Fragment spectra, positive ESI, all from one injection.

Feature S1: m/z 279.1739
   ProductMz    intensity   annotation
     86.0972           14    C5H12N+
    103.0553            4      C8H7+
    108.0455            3
    120.0820          100    C8H10N+
    124.0882            5
    149.0248           10    C8H5O3+
    201.0486            5
    204.0458            4
    219.0589            7
    279.1725            7 C15H23N2O3+ (precursor)
Result: Tentatively H-Ile-Phe, CCC(C)C(N)C(=O)NC(Cc1ccccc1)C(=O)O or a related isomer (C15H22N2O3, [M+H]+). This scan alone may not settle the call. Elutes at 4.1 min.
Chance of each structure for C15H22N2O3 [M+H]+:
- H-Ile-Phe, CCC(C)C(N)C(=O)NC(Cc1ccccc1)C(=O)O, p=0.22
- H-Leu-Phe-OH, CC(C)CC(N)C(=O)NC(Cc1ccccc1)C(=O)O, p=0.14
- none of these, p=0.64

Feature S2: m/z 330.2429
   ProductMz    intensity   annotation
     55.0550            7      C4H7+
     72.0815          100    C4H10N+
     86.0972            4
    116.1080            7   C6H14NO+
    132.1031            2
    171.1507           36  C9H19N2O+
    199.1460           24 C10H19N2O2+
    201.0960            2
    231.1719            4 C11H23N2O3+
Result: Ion C16H32N3O4+, likely [M+H]+ of C16H31N3O4; structure open. This scan alone may not settle the call. Elutes at 4.1 min.

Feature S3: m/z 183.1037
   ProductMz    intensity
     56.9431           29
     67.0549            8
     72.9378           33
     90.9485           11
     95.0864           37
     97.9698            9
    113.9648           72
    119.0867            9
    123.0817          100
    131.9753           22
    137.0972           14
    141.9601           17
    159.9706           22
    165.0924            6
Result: Best ion formula, uncertain: C10H15O3+. This scan alone may not settle the call. Some main peaks are unassigned, so the spectrum may be mixed. Elutes at 4.1 min.

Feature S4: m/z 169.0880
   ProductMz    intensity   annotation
     67.0550            6      C5H7+
     69.0341           22     C4H5O+
     79.0551           13      C6H7+
     81.0707           51      C6H9+
     85.0655           10     C5H9O+
     95.0865            5     C7H11+
     99.0815           12    C6H11O+
    109.0659          100     C7H9O+
    111.0452           60    C6H7O2+
    123.0816           49    C8H11O+
    127.0766           31   C7H11O2+
    141.1396            4
    151.0769           14   C9H11O2+
    169.0875           35 C9H13O3+ (precursor)
Result: The ion is C9H13O3+. This scan alone may not settle the call. Elutes at 4.1 min.

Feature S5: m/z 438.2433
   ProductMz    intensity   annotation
     72.0815           26    C4H10N+
     91.0550            5      C7H7+
    112.1131            3
    119.0503           19     C8H7O+
    147.0454          100    C9H7O2+
    203.1198            4
    204.1038           47 C12H14NO2+
    218.1192            2
    221.1301            3
    274.1933            4 C16H24N3O+
    275.1774            6
    292.2045           26
    421.2178            2
    438.2424           37 C25H32N3O4+ (precursor)
Result: [M+H]+ of C25H31N3O4; best candidate, uncertain: Dicoumaroyl Spermidine, O=C(C=Cc1ccc(O)cc1)NCCCCNCCCNC(=O)C=Cc1ccc(O)cc1. Elutes at 4.1 min.
Chance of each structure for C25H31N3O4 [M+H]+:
- Dicoumaroyl Spermidine, O=C(C=Cc1ccc(O)cc1)NCCCCNCCCNC(=O)C=Cc1ccc(O)cc1, p=0.53
- O=C1CC(c2ccc(O)cc2)NCCCN(C(=O)C=Cc2ccc(O)cc2)CCCCN1, p=0.09
- O=C1CC(c2ccc(O)cc2)NCCCCN(C(=O)C=Cc2ccc(O)cc2)CCCN1 (in silico), p=0.03
- none of these, p=0.35

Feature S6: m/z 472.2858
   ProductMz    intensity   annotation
     70.0656            5     C4H8N+
     72.0815           57    C4H10N+
    100.0764            7   C5H10NO+
    107.0502           35     C7H7O+
    112.1131            5    C7H14N+
    137.0613           37    C8H9O2+
    149.0612            8    C9H9O2+
    205.1352            5 C12H17N2O+
    206.1196           44 C12H16NO2+
    235.1466            8
    236.1303           28 C13H18NO3+
    307.2053            5
    455.2580            8 C26H35N2O5+
    472.2847          100 C26H38N3O5+ (precursor)
Result: Ion C26H38N3O5+, likely [M+H]+ of C26H37N3O5; structure open. Likely class: Phenols. This scan alone may not settle the call. Elutes at 4.1 min.
Chance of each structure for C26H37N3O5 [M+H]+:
- COc1cc(CCC(=O)NCCCN(CCCCN)C(=O)CCc2ccc(O)cc2)ccc1O (in silico), p=0.10
- COc1cc(CCC(=O)N(CCCCN)CCCNC(=O)CCc2ccc(O)cc2)ccc1O (in silico), p=0.04
- none of these, p=0.86

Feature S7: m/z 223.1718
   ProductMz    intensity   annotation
     67.0551           27      C5H7+
     79.0551           14      C6H7+
     81.0707           56      C6H9+
     93.0709           14      C7H9+
     95.0865          100     C7H11+
    107.0866           35     C8H11+
    109.1022           27     C8H13+
    119.0503           13     C8H7O+
    121.1025           12     C9H13+
    123.1184           21     C9H15+
    149.0250           32
    163.1500           21    C12H19+
    208.0385           12
    223.1715           36 C14H23O2+ (precursor)
Result: The ion is C14H23O2+. This scan alone may not settle the call. Elutes at 4.1 min.

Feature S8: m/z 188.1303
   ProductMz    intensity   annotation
     55.0550           32      C4H7+
     67.0550           10      C5H7+
     79.0550           21      C6H7+
     83.0863           31     C6H11+
     93.0708            8      C7H9+
     97.1022           36     C7H13+
    107.0866           32     C8H11+
    124.1137           13    C8H14N+
    125.0973           44    C8H13O+
    135.0818           25    C9H11O+
    142.1240           23   C8H16NO+
    152.1086            9   C9H14NO+
    153.0921           22   C9H13O2+
    170.1191          100  C9H16NO2+
Result: [M+H]+ of C9H17NO3; best candidate, uncertain: 9-amino-9-oxononanoic acid, NC(=O)CCCCCCCC(=O)O. Likely class: Fatty Acyls. Elutes at 4.1 min.
Chance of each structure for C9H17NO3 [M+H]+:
- 9-amino-9-oxononanoic acid, NC(=O)CCCCCCCC(=O)O, p=0.52
- 8-amino-7-oxononanoic acid, CC(N)C(=O)CCCCCC(=O)O, p=0.07
- 8-amino-2-methyl-8-oxooctanoic acid, CC(CCCCCC(N)=O)C(=O)O, p=0.05
- none of these, p=0.36

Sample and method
Species: Mus musculus
Mass spectrometer: Q Exactive
Data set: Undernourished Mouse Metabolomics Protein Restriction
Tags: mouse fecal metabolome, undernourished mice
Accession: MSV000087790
